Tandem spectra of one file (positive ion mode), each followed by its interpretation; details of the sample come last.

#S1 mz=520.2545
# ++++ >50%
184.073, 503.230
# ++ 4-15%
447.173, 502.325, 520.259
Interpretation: Tentative formulas, best first: C31H35N3NaO3+ (score 0.08, explains 76%). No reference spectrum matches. tR 65 s.

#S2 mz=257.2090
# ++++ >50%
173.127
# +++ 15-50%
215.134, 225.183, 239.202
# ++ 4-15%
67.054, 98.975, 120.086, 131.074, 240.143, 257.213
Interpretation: Neutral losses: CH4O to 225.183. Low-mass fragments fit 67.054 C5H7+. Formula: undetermined. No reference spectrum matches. tR 66 s.

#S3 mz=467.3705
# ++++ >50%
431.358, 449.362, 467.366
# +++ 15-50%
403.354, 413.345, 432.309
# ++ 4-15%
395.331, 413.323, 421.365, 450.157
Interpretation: Neutral losses: CH2O2 to 421.365, CH2O2 + H2O to 403.354. Formula: undetermined. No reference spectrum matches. tR 67 s.

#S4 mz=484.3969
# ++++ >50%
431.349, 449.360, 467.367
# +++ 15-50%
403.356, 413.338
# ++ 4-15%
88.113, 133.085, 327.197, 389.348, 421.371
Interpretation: Neutral losses: H2O + NH3 to 449.360. Low-mass fragments fit 88.113 C5H14N+. Formula: undetermined. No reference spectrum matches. tR 68 s.

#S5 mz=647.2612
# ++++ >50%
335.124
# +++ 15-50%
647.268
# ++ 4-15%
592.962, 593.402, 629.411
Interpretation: Best ion formula, uncertain: C38H40NaO8+. Confidence 0.50. tR 68 s.

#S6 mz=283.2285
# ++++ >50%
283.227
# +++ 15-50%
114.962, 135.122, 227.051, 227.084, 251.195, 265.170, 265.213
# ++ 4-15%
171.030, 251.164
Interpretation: Formula: undetermined. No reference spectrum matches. tR 68 s.

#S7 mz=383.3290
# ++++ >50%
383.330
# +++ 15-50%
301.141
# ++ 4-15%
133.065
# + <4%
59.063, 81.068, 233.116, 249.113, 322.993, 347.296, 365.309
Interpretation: Best ion formula, uncertain: C27H43O+. This spectrum alone may not be enough to confirm it. tR 69 s.

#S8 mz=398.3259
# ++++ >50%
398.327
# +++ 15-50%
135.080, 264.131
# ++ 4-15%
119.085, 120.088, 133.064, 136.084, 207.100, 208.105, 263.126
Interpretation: Best ion formula, uncertain: C23H44NO4+. tR 69 s.

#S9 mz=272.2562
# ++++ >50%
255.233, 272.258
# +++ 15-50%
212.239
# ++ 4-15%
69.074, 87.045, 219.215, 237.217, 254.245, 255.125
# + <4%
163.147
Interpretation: Neutral losses: H2O to 254.245. Formula: undetermined. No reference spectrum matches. tR 71 s.

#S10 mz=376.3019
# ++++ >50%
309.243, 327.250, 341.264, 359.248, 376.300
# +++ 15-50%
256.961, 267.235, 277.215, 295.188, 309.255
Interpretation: Neutral losses: H2O + NH3 to 341.264. Formula: undetermined. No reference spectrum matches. tR 71 s.

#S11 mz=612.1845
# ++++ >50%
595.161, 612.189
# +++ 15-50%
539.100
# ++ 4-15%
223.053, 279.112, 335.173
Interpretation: Formula: undetermined. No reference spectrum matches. tR 73 s.

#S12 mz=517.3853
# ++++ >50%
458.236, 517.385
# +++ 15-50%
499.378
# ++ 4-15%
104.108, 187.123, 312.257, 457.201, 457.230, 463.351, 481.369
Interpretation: Neutral losses: 3 H2O to 463.351. Formula: undetermined. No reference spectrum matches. tR 74 s.

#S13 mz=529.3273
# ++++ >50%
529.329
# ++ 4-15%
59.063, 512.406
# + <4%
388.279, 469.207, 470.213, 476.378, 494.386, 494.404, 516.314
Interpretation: Best ion formula, uncertain: C30H50KO5+. Another ion of the same compound would help confirm this. tR 77 s.

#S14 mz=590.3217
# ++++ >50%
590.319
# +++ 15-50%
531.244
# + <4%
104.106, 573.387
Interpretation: Tentatively the lipid LPC 22:6 (C30H50NO7P, [M+Na]+). Confidence 0.61. tR 77 s.

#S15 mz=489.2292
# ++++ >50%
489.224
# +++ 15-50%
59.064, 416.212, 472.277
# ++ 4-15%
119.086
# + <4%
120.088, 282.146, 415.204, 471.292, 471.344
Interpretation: Low-mass fragments fit 119.086 C9H11+. Formula: undetermined. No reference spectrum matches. tR 81 s.

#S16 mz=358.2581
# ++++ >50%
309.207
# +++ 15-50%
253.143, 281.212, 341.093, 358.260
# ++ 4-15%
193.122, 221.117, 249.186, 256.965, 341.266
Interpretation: Best ion formula, uncertain: C19H36NO5+. Confidence 0.54. tR 84 s.

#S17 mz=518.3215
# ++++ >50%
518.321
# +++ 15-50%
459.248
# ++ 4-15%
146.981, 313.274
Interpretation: Neutral losses: C3H9N to 459.248. Tentatively the lipid LPC 16:0 (C24H50NO7P, [M+Na]+). Confidence 0.63. tR 87 s.

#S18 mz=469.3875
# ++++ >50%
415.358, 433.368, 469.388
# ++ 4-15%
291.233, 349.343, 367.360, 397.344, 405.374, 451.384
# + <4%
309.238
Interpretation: Neutral losses: 2 H2O to 433.368. Ion C28H53O5+, likely [M+H]+ of C28H52O5; structure open. Confidence 0.86. tR 91 s.

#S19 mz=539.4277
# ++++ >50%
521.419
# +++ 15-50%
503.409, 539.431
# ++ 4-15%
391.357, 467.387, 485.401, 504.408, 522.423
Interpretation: Neutral losses: H2O to 521.419. Ion C32H59O6+, likely [M+H]+ of C32H58O6; structure open. Confidence 0.72. tR 100 s.
Structure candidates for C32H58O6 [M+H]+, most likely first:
- 13,20-dioxodotriacontanedioic acid, O=C(O)CCCCCCCCCCCC(=O)CCCCCCC(=O)CCCCCCCCCCCC(=O)O: 11%
- other: 89%

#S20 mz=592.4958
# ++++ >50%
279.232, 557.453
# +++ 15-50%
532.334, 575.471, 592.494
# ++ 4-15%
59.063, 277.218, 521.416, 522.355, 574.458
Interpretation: Best ion formula, uncertain: C36H66NO5+. This scan alone may not settle the call. Confidence 0.56. tR 105 s.

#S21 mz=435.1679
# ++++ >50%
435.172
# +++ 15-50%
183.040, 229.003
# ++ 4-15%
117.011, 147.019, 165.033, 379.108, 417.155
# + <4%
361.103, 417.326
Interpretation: Ion C19H33O7P2+, likely [M+H]+ of C19H32O7P2; structure open. Confidence 0.81. tR 112 s.
Structure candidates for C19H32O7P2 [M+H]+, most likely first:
- CC(C)(C)c1ccc(OP2OCC(CO)(COP(O)O)CO2)c(C(C)(C)C)c1 (in silico): 18%
- other: 82%

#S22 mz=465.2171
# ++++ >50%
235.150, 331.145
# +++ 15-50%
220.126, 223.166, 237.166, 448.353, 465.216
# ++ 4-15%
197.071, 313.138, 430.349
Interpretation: Formula: undetermined. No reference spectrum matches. tR 112 s.

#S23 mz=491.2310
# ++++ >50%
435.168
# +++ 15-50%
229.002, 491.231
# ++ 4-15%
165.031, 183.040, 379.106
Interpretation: Neutral losses: C4H8 to 435.168. Best ion formula, uncertain: C23H41O7P2+. Class: Benzene and substituted derivatives. Confidence 0.59. tR 112 s.

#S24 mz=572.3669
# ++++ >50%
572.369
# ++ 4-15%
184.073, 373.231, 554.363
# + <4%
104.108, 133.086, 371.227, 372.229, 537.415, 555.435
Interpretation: Low-mass fragments fit 104.108 C5H14NO+. Formula: undetermined. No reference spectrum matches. tR 113 s.

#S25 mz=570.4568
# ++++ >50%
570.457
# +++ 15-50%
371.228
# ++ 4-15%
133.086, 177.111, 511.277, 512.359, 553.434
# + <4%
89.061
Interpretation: Best ion formula, uncertain: C29H64NO9+. This spectrum alone may not be enough to confirm it. Confidence 0.55. tR 116 s.

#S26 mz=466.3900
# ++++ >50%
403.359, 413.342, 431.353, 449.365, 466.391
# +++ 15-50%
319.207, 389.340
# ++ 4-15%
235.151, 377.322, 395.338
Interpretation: Neutral losses: H2O + NH3 to 431.353. Tentatively the lipid FA 28:4;O2 (C28H48O4, [M+NH4]+). Confidence 0.57. tR 117 s.

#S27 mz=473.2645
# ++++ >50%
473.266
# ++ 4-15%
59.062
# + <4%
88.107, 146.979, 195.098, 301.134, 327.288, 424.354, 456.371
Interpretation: Best ion formula, uncertain: C22H43NaO7P+. Another ion of the same compound would help confirm this. tR 118 s.

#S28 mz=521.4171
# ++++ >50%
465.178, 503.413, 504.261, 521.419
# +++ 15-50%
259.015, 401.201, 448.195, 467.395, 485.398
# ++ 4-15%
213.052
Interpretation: Best ion formula, uncertain: C32H57O5+. tR 118 s.

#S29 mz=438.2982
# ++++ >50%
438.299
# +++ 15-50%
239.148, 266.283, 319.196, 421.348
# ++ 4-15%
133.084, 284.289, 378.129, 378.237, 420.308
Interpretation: Best ion formula, uncertain: C21H45NO6P+. tR 119 s.

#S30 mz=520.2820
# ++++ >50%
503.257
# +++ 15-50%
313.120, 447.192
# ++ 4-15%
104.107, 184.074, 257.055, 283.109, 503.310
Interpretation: Neutral losses: NH3 to 503.257. Tentative formulas, best first: C27H42N3O5S+ (score 0.38, explains 79%). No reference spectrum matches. tR 120 s.

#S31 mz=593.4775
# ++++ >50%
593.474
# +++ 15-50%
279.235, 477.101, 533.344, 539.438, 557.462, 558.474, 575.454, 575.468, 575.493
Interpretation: Neutral losses: H2O to 575.468. Best ion formula, uncertain: C36H65O6+. tR 121 s.

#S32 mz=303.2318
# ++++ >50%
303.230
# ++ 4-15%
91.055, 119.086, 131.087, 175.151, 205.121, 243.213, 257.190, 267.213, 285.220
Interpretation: Neutral losses: H2O to 285.220, C2H6O to 257.190. Ion formula C20H31O2+; adduct and structure open. tR 122 s.

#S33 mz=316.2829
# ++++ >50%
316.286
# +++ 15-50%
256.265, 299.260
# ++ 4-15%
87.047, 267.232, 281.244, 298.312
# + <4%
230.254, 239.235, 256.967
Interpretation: Neutral losses: H2O + NH3 to 281.244. Best ion formula, uncertain: C18H38NO3+. This scan alone may not settle the call. tR 122 s.

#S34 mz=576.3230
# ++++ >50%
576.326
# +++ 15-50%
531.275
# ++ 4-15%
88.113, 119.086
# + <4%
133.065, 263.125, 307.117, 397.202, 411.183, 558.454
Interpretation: Low-mass fragments fit 119.086 C9H11+, 88.113 C5H14N+. Formula: undetermined. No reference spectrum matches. tR 124 s.

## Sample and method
Study design: Lipidomics of HuH-7_Lok liver cells with stable overexpression of NAFLD-associated genes (TM6SF2 wild type and E167K variant) or antisense knockdown, grown in delipidated serum medium and loaded with oleic acid. The design compares variant and wild-type overexpression with vector controls, and knockdown with scrambled controls.
Method: positive mode QTOF
Run type: pooled QC
Study: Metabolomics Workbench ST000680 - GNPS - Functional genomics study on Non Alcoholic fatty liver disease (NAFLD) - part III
